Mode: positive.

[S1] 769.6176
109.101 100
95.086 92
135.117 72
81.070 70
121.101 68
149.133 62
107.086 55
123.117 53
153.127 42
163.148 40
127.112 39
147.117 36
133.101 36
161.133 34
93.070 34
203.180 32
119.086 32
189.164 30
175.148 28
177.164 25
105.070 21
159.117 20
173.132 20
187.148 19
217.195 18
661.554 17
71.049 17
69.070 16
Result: Fragments with one fitting formula: 173.132 C13H17+, 163.148 C12H19+, 161.133 C12H17+, 159.117 C12H15+, 153.127 C10H17O+, 149.133 C11H17+, 127.112 C8H15O+, 119.086 C9H11+, 109.101 C8H13+, 107.086 C8H11+, 105.070 C8H9+, 95.086 C7H11+, 93.070 C7H9+, 81.070 C6H9+, 71.049 C4H7O+, 69.070 C5H9+. Retention 380 s.

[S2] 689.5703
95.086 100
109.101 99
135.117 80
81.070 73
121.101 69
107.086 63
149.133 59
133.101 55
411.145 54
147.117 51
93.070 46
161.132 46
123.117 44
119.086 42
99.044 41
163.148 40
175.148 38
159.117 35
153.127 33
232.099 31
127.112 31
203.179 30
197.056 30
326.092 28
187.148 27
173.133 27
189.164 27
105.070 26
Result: Fragments with one fitting formula: 173.133 C13H17+, 163.148 C12H19+, 161.132 C12H17+, 159.117 C12H15+, 153.127 C10H17O+, 149.133 C11H17+, 127.112 C8H15O+, 119.086 C9H11+, 109.101 C8H13+, 107.086 C8H11+, 105.070 C8H9+, 99.044 C5H7O2+, 95.086 C7H11+, 93.070 C7H9+, 81.070 C6H9+. Candidate ion formulas, none certain: C43H77O6+ (91% of fragment height). Retention 380 s.

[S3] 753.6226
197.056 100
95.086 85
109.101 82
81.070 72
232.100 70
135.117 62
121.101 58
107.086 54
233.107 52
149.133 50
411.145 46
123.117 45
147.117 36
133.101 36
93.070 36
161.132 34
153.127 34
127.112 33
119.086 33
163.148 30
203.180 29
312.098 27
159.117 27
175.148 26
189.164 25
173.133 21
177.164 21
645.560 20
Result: Fragments with one fitting formula: 173.133 C13H17+, 163.148 C12H19+, 161.132 C12H17+, 159.117 C12H15+, 153.127 C10H17O+, 149.133 C11H17+, 127.112 C8H15O+, 119.086 C9H11+, 109.101 C8H13+, 107.086 C8H11+, 95.086 C7H11+, 93.070 C7H9+, 81.070 C6H9+. Retention 381 s.

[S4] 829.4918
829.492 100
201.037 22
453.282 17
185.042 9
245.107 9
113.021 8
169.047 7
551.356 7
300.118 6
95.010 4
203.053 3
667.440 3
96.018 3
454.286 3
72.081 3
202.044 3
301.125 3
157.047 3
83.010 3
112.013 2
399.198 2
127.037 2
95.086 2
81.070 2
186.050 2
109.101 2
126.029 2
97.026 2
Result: [M+Na]+ of C41H74O15; a weak lead is CCC(C)CC(C)CC(C)C(OC1OC(CO)C(O)C(O)C1O)C(C)C=C(C)C(O)C(C)C=C(C)C(O)C(C)C=C(C)C(=O)OC(CO)C(O)C(O)C(O)CO or something close to it. Class: Prenol lipids. Retention 382 s.
Fragment ions: 81.070: C6H9+; 83.010: C2H4NaO2+; 95.010: C3H4NaO2+; 95.086: C7H11+; 97.026: C3H6NaO2+; 109.101: C8H13+; 113.021: C3H6NaO3+; 127.037: C4H8NaO3+; 157.047: C5H10NaO4+; 169.047: C6H10NaO4+; 185.042: C6H10NaO5+; 201.037: C6H10NaO6+; 203.053: C6H12NaO6+; 399.198: C18H32NaO8+; 453.282: C23H42NaO7+; 551.356: C29H52NaO8+; 667.440: C35H64NaO10+; 829.492: C41H74NaO15+ (precursor)

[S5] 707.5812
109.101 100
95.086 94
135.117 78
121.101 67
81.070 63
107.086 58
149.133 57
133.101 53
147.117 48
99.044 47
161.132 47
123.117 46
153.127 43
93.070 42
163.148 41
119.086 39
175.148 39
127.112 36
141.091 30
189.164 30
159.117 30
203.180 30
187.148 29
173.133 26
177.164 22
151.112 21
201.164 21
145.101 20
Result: Candidate ion formulas, none certain: C43H79O7+ (100% of fragment height). The first would be C43H78O7 as [M+H]+. If C43H79O7+: assigned ions: 203.180 C15H23+, 201.164 C15H21+, 189.164 C14H21+, 187.148 C14H19+, 177.164 C13H21+, 175.148 C13H19+, 173.133 C13H17+, 163.148 C12H19+, 161.132 C12H17+, 159.117 C12H15+, 153.127 C10H17O+, 151.112 C10H15O+, 149.133 C11H17+, 145.101 C11H13+, 141.091 C8H13O2+, 127.112 C8H15O+, 119.086 C9H11+, 109.101 C8H13+, 107.086 C8H11+, 99.044 C5H7O2+, 95.086 C7H11+, 93.070 C7H9+, 81.070 C6H9+. Retention 382 s.

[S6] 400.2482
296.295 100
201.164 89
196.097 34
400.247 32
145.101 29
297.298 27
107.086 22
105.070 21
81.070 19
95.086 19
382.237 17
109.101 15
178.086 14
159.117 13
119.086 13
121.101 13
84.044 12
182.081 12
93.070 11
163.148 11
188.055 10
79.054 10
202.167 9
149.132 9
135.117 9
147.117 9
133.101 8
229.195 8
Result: Likely formula C24H33NO4 ([M+H]+, ion C24H34NO4+). Retention 385 s.
Fragment ions: 79.054: C6H7+; 81.070: C6H9+; 84.044: C4H6NO+; 93.070: C7H9+; 95.086: C7H11+; 105.070: C8H9+; 107.086: C8H11+; 109.101: C8H13+; 119.086: C9H11+; 145.101: C11H13+; 149.132: C11H17+; 159.117: C12H15+; 163.148: C12H19+; 178.086: C10H12NO2+; 182.081: C9H12NO3+; 196.097: C10H14NO3+; 201.164: C15H21+; 229.195: C17H25+; 382.237: C24H32NO3+ (H2O lost); 400.247: C24H34NO4+ (precursor)
Chance of each structure for C24H33NO4 [M+H]+: CC=CC=CC1C=CC2CC(C)CCC2C1(C)C(=O)C1C(=O)NC(C(C)O)C1=O 0.26; CC=CC=CC1C=CC2CC(C)CCC2C1(C)C(O)=C1C(=O)C(CO)N(C)C1=O 0.16; not listed 0.58

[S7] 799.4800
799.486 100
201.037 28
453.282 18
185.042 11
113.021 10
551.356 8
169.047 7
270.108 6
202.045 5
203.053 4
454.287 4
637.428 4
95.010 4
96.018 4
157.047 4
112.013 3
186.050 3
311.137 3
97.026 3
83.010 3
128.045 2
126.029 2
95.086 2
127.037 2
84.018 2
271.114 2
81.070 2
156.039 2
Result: Best ion formula, uncertain: C40H72NaO14+. Retention 386 s.
Fragment ions: 81.070: C6H9+; 83.010: C2H4NaO2+; 95.010: C3H4NaO2+; 95.086: C7H11+; 97.026: C3H6NaO2+; 113.021: C3H6NaO3+; 127.037: C4H8NaO3+; 157.047: C5H10NaO4+; 169.047: C6H10NaO4+; 185.042: C6H10NaO5+; 201.037: C6H10NaO6+; 203.053: C6H12NaO6+; 271.114: C11H20NaO6+; 453.282: C23H42NaO7+; 551.356: C29H52NaO8+; 637.428: C34H62NaO9+; 799.486: C40H72NaO14+ (precursor)
Chance of each structure for C40H72O14 [M+Na]+: Roselipin 1B, CCC(C)CC(C)CC(C)C(OC1OC(CO)C(O)C(O)C1O)C(C)C=C(C)C(O)C(C)C=C(C)C(O)C(C)C=C(C)C(=O)OCC(O)C(O)C(O)CO 0.27; CCC(C)CC(C)CC(C)C(OC1OC(CO)C(O)C(O)C1O)C(C)C=C(C)CC(C)(O)C=C(C)C(O)C(C)C=C(C)C(=O)OCC(O)C(O)C(O)CO 0.03; not listed 0.70

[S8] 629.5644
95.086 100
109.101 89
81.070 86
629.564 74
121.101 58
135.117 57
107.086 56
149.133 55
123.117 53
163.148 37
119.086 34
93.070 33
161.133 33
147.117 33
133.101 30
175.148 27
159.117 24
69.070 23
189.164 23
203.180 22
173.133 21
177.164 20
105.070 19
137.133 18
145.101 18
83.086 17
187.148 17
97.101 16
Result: Candidate ion formulas, none certain: C45H73O+ (100% of fragment height). The first would be C45H72O as [M+H]+. If C45H73O+: fragment formulas: 203.180 C15H23+, 189.164 C14H21+, 187.148 C14H19+, 177.164 C13H21+, 175.148 C13H19+, 173.133 C13H17+, 163.148 C12H19+, 161.133 C12H17+, 159.117 C12H15+, 149.133 C11H17+, 145.101 C11H13+, 137.133 C10H17+, 119.086 C9H11+, 109.101 C8H13+, 107.086 C8H11+, 105.070 C8H9+, 97.101 C7H13+, 95.086 C7H11+, 93.070 C7H9+, 83.086 C6H11+, 81.070 C6H9+, 69.070 C5H9+. Retention 387 s.

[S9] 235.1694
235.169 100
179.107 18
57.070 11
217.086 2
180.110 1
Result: [M+H]+ of C15H22O2, probably 3,5-Ditert-butyl-4-hydroxybenzaldehyde, CC(C)(C)c1cc(C=O)cc(C(C)(C)C)c1O. Retention 388 s.
Fragment ions: 57.070: C4H9+ (piece *C(C)(C)C); 179.107: C11H15O2+ (piece *c1cc(C=O)cc(C(C)(C)C)c1O); 235.169: C15H23O2+ (precursor)
Chance of each structure for C15H22O2 [M+H]+: 3,5-Ditert-butyl-4-hydroxybenzaldehyde, CC(C)(C)c1cc(C=O)cc(C(C)(C)C)c1O 0.88; 3,5-Di-tert-butylsalicylaldehyde, CC(C)(C)c1cc(C=O)c(O)c(C(C)(C)C)c1 0.06; not listed 0.06

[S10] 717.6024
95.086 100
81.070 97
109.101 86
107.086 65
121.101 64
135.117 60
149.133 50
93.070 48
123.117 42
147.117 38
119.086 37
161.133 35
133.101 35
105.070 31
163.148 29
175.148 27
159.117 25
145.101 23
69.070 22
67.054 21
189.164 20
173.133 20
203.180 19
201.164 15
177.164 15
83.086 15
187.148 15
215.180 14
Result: Best ion formula, uncertain: C45H81O6+. This ion alone may not settle the call. Retention 392 s.
Fragment ions: 67.054: C5H7+; 69.070: C5H9+; 81.070: C6H9+; 83.086: C6H11+; 93.070: C7H9+; 95.086: C7H11+; 105.070: C8H9+; 107.086: C8H11+; 109.101: C8H13+; 119.086: C9H11+; 145.101: C11H13+; 149.133: C11H17+; 159.117: C12H15+; 161.133: C12H17+; 163.148: C12H19+; 173.133: C13H17+; 175.148: C13H19+; 177.164: C13H21+; 187.148: C14H19+; 189.164: C14H21+; 201.164: C15H21+; 203.180: C15H23+; 215.180: C16H23+

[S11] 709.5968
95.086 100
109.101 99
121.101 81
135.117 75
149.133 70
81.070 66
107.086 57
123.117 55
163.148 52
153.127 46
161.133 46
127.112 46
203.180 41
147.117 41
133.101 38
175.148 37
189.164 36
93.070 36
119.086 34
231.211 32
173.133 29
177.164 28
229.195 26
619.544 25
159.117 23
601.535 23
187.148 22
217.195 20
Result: Candidate ion formulas, none certain: C43H81O7+ (100% of fragment height). The first would be C43H80O7 as [M+H]+. If C43H81O7+: fragments: 619.544 C43H71O2+, 231.211 C17H27+, 229.195 C17H25+, 217.195 C16H25+, 203.180 C15H23+, 189.164 C14H21+, 187.148 C14H19+, 177.164 C13H21+, 175.148 C13H19+, 173.133 C13H17+, 163.148 C12H19+, 161.133 C12H17+, 159.117 C12H15+, 153.127 C10H17O+, 149.133 C11H17+, 127.112 C8H15O+, 119.086 C9H11+, 109.101 C8H13+, 107.086 C8H11+, 95.086 C7H11+, 93.070 C7H9+, 81.070 C6H9+. Retention 393 s.

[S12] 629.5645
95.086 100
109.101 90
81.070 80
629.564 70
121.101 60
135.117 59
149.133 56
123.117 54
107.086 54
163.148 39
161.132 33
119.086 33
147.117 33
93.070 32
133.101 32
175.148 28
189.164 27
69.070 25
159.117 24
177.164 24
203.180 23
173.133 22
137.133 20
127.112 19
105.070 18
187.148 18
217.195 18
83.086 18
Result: Candidate ion formulas, none certain: C45H73O+ (100% of fragment height). The first would be C45H72O as [M+H]+. If C45H73O+: fragments: 217.195 C16H25+, 203.180 C15H23+, 189.164 C14H21+, 187.148 C14H19+, 177.164 C13H21+, 175.148 C13H19+, 173.133 C13H17+, 163.148 C12H19+, 161.132 C12H17+, 159.117 C12H15+, 149.133 C11H17+, 137.133 C10H17+, 127.112 C8H15O+, 119.086 C9H11+, 109.101 C8H13+, 107.086 C8H11+, 105.070 C8H9+, 95.086 C7H11+, 93.070 C7H9+, 83.086 C6H11+, 81.070 C6H9+, 69.070 C5H9+. Retention 397 s.

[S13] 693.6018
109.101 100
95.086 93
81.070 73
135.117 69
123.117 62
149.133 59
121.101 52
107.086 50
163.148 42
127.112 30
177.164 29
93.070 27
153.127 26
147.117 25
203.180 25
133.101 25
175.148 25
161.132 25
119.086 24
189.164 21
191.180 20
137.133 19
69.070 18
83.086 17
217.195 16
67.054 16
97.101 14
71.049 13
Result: Candidate ion formulas, none certain: C43H81O6+ (100% of fragment height). The first would be C43H80O6 as [M+H]+. If C43H81O6+: fragments: 217.195 C16H25+, 203.180 C15H23+, 191.180 C14H23+, 189.164 C14H21+, 177.164 C13H21+, 175.148 C13H19+, 163.148 C12H19+, 161.132 C12H17+, 153.127 C10H17O+, 149.133 C11H17+, 137.133 C10H17+, 127.112 C8H15O+, 119.086 C9H11+, 109.101 C8H13+, 107.086 C8H11+, 97.101 C7H13+, 95.086 C7H11+, 93.070 C7H9+, 83.086 C6H11+, 81.070 C6H9+, 71.049 C4H7O+, 69.070 C5H9+, 67.054 C5H7+. Retention 398 s.

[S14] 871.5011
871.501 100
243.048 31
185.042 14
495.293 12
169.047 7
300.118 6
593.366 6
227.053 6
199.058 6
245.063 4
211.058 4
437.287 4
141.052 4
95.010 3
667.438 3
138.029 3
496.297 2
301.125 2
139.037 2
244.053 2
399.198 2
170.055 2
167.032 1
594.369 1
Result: Best ion formula, uncertain: C43H76NaO16+. Retention 400 s.
Fragment ions: 95.010: C3H4NaO2+; 139.037: C5H8NaO3+; 141.052: C5H10NaO3+; 167.032: C6H8NaO4+; 169.047: C6H10NaO4+; 185.042: C6H10NaO5+; 199.058: C7H12NaO5+; 211.058: C8H12NaO5+; 227.053: C8H12NaO6+; 243.048: C8H12NaO7+; 245.063: C8H14NaO7+; 301.125: C12H22NaO7+; 399.198: C18H32NaO8+; 437.287: C23H42NaO6+; 495.293: C25H44NaO8+; 593.366: C31H54NaO9+; 667.438: C35H64NaO10+; 871.501: C43H76NaO16+ (precursor)
Chance of each structure for C43H76O16 [M+Na]+: CCC(C)CC(C)CC(C)C(OC1OC(COC(C)=O)C(O)C(O)C1O)C(C)C=C(C)C(O)C(C)C=C(C)C(O)C(C)C=C(C)C(=O)OCC(O)C(O)C(O)C(O)CO 0.11; CCC(C)CC(C)CC(C)C(OC1OC(COC(C)=O)C(O)C(O)C1O)C(C)C=C(C)C(O)C(C)C=C(C)C(O)C(C)C=C(C)C(=O)OC(C(O)CO)C(O)C(O)CO 0.07; not listed 0.82

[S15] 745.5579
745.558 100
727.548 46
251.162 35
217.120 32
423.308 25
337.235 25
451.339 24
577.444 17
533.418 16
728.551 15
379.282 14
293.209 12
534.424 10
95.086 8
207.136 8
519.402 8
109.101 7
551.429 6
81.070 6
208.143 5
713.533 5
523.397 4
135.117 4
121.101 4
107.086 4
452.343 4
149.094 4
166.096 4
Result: Losses from the precursor: H2O to 727.548, CH4O to 713.533. Fragments with one fitting formula: 109.101 C8H13+, 107.086 C8H11+, 95.086 C7H11+, 81.070 C6H9+. Candidate ion formulas, none certain: C43H78NaO8+ (95% of fragment height). Retention 402 s.

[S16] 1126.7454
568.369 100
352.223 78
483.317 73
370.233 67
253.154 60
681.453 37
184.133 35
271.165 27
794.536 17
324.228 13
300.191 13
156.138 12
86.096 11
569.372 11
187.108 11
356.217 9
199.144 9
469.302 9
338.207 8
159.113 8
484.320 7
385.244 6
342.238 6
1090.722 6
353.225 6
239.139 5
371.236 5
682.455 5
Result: Fragments with one fitting formula: 159.113 C7H15N2O2+, 156.138 C9H18NO+, 86.096 C5H12N+. Retention 403 s.

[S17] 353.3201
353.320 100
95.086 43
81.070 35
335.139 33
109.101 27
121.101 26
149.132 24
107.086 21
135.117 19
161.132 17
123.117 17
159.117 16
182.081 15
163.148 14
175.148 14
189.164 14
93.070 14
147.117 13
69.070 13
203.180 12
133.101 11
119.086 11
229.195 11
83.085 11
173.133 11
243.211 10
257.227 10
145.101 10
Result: Best ion formula, uncertain: C26H41+. Retention 404 s.
Fragment ions: 69.070: C5H9+; 81.070: C6H9+; 83.085: C6H11+; 93.070: C7H9+; 95.086: C7H11+; 107.086: C8H11+; 109.101: C8H13+; 119.086: C9H11+; 145.101: C11H13+; 149.132: C11H17+; 159.117: C12H15+; 161.132: C12H17+; 163.148: C12H19+; 173.133: C13H17+; 175.148: C13H19+; 189.164: C14H21+; 203.180: C15H23+; 229.195: C17H25+; 243.211: C18H27+; 257.227: C19H29+ (C7H12 lost); 353.320: C26H41+ (precursor)

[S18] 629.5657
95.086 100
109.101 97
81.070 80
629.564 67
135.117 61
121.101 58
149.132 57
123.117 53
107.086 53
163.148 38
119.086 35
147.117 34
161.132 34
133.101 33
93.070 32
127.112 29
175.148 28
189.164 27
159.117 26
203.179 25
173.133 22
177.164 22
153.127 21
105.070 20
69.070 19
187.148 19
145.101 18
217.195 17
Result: Candidate ion formulas, none certain: C45H73O+ (100% of fragment height). The first would be C45H72O as [M+H]+. If C45H73O+: main product ions: 217.195 C16H25+, 203.179 C15H23+, 189.164 C14H21+, 187.148 C14H19+, 177.164 C13H21+, 175.148 C13H19+, 173.133 C13H17+, 163.148 C12H19+, 161.132 C12H17+, 159.117 C12H15+, 153.127 C10H17O+, 149.132 C11H17+, 145.101 C11H13+, 127.112 C8H15O+, 119.086 C9H11+, 109.101 C8H13+, 107.086 C8H11+, 105.070 C8H9+, 95.086 C7H11+, 93.070 C7H9+, 81.070 C6H9+, 69.070 C5H9+. Retention 408 s.

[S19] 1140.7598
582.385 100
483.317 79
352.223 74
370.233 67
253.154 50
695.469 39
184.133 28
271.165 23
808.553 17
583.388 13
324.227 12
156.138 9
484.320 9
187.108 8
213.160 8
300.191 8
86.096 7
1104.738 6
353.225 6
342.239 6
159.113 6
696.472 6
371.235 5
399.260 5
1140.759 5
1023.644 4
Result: Fragments with one fitting formula: 159.113 C7H15N2O2+, 156.138 C9H18NO+, 86.096 C5H12N+. Retention 410 s.

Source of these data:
Organism or sample type: Alternaria
MS platform: Q Exactive
Sample: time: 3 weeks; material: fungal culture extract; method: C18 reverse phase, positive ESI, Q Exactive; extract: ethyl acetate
Dataset: Chemical and Genetic Fungal Diversity
Tags: LCMS, ALTERNARIA
Repository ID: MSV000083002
